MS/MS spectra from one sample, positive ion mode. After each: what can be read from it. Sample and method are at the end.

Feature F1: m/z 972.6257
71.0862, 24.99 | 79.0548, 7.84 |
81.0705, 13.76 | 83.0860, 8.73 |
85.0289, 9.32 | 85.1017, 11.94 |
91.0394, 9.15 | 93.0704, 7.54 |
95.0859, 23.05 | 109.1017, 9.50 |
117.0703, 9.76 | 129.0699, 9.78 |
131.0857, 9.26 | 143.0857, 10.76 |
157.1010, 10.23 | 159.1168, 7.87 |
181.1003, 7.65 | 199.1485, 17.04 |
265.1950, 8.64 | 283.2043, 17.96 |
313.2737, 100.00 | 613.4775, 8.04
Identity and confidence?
Small ions: 159.1168 C12H15+, 143.0857 C11H11+, 131.0857 C10H11+, 129.0699 C10H9+, 117.0703 C9H9+, 109.1017 C8H13+, 95.0859 C7H11+, 93.0704 C7H9+, 91.0394 C3H7O3+, 85.1017 C6H13+, 85.0289 C4H5O2+, 83.0860 C6H11+, 81.0705 C6H9+, 79.0548 C6H7+, 71.0862 C5H11+. Formula: undetermined. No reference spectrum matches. Eluted at 11.1 min.

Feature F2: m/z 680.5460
57.0707, 12.51 = C4H9+ | 74.0971, 100.00 |
78.0216, 3.41 | 158.9073, 4.15 |
168.8544, 4.09 | 247.1493, 3.71 |
262.8429, 3.94 | 281.1492, 3.59 |
300.9655, 3.68 | 303.3354, 12.30 |
351.0270, 3.82
What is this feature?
Best ion formula, uncertain: C40H74NO7+. Estimated probability 0.65. Eluted at 11.1 min.

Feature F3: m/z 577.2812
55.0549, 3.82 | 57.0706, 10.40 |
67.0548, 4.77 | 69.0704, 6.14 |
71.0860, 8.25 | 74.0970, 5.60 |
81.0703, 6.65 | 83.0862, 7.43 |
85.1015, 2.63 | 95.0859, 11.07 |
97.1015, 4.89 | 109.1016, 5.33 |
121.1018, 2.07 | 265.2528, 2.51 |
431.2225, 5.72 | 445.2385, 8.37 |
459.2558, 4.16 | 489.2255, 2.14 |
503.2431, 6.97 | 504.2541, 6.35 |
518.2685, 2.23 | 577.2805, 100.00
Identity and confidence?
Small ions: 121.1018 C9H13+, 109.1016 C8H13+, 97.1015 C7H13+, 95.0859 C7H11+, 85.1015 C6H13+, 83.0862 C6H11+, 81.0703 C6H9+, 74.0970 C4H12N+, 71.0860 C5H11+, 69.0704 C5H9+, 67.0548 C5H7+. Formula: undetermined. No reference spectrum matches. Eluted at 11.2 min.

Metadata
Source given for the study: environmental samples
Instrument: Q Exactive HF
Preparation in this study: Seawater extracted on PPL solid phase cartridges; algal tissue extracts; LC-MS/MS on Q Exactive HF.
Setting: kelp forest site 1
Material: algal tissue extract
Study: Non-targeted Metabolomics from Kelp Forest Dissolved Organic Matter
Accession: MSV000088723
